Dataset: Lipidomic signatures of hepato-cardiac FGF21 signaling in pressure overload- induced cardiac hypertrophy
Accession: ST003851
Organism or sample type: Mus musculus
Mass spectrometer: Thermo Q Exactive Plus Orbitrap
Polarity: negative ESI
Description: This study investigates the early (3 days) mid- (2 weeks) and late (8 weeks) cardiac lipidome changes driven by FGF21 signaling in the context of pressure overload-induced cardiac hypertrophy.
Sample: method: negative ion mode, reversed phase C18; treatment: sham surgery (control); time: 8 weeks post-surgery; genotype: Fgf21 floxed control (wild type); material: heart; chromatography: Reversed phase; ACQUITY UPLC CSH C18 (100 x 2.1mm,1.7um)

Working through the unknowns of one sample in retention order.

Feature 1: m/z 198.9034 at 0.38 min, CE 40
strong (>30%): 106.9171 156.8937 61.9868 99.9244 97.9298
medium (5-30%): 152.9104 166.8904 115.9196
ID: Reads as inorganic or metal-containing ion. Confidence 0.80. The spectrum may be mixed.

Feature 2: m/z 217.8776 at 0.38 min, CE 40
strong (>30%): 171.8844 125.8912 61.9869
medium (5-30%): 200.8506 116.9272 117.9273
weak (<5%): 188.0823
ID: Reads as inorganic or metal-containing ion. Confidence 0.80.

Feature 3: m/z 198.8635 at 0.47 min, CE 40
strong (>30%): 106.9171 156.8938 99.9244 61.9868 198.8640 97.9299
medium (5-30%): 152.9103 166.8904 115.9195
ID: Reads as inorganic or metal-containing ion. Confidence 0.80. The spectrum may be mixed.

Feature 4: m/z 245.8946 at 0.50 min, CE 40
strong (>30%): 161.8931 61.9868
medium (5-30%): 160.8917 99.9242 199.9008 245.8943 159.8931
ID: Reads as inorganic or metal-containing ion. Confidence 0.80. The spectrum may be mixed.

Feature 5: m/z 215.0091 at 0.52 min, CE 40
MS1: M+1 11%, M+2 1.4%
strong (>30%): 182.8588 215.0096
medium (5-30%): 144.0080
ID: Reads as inorganic or metal-containing ion. Confidence 0.80.

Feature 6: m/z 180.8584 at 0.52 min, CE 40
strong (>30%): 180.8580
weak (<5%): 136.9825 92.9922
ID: Reads as inorganic or metal-containing ion. A better scan would help confirm this. Confidence 0.78.

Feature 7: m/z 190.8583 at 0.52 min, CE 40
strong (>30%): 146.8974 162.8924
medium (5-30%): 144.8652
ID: Reads as inorganic or metal-containing ion. Confidence 0.80. The spectrum may be mixed.

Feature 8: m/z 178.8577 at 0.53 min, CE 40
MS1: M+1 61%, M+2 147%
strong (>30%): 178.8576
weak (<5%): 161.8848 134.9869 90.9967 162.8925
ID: Reads as inorganic or metal-containing ion. Confidence 0.80.

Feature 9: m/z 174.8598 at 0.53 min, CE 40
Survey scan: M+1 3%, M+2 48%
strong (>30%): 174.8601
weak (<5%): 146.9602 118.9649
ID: Reads as inorganic or metal-containing ion. A better scan would help confirm this. Confidence 0.78.

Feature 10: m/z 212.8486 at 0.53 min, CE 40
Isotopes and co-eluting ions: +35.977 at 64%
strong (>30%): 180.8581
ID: Reads as inorganic or metal-containing ion. Confidence 0.80.

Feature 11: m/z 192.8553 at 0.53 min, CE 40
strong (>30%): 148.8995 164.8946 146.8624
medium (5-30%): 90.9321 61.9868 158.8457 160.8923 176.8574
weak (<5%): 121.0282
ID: Reads as inorganic or metal-containing ion. Confidence 0.80. The spectrum may be mixed.

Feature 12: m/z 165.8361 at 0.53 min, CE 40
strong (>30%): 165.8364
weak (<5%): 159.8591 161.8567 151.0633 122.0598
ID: Reads as inorganic or metal-containing ion. A better scan would help confirm this. Confidence 0.78.

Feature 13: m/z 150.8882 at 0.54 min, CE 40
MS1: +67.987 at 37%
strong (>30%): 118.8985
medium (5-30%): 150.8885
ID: Reads as inorganic or metal-containing ion. A better scan would help confirm this. Confidence 0.78.

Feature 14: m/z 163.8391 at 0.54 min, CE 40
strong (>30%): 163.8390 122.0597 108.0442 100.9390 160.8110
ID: Reads as inorganic or metal-containing ion. A better scan would help confirm this. Confidence 0.78.

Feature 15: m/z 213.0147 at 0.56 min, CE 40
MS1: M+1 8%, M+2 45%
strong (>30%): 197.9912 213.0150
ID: Best ion formula, uncertain: C7H5N2O6-. Confidence 0.67.

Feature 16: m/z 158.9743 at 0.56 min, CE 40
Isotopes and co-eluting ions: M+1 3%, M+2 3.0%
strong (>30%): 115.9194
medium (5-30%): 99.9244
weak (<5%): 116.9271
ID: Reads as inorganic or metal-containing ion. Confidence 0.80.

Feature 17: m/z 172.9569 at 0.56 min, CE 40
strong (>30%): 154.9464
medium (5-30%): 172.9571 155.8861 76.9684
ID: Reads as inorganic or metal-containing ion. Confidence 0.80.

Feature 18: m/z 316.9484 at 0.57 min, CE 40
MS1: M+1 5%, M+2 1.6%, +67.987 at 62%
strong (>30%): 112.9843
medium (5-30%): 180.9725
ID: Probably not a sample metabolite as such: salt cluster ion, C5HO6F6Na2-. Confidence 0.95.

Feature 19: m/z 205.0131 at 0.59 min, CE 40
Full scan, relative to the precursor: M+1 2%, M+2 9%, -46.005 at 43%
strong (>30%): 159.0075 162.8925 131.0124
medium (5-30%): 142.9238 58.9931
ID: Neutral losses: CH2O2 to 159.0075, C2H2O3 to 131.0124.
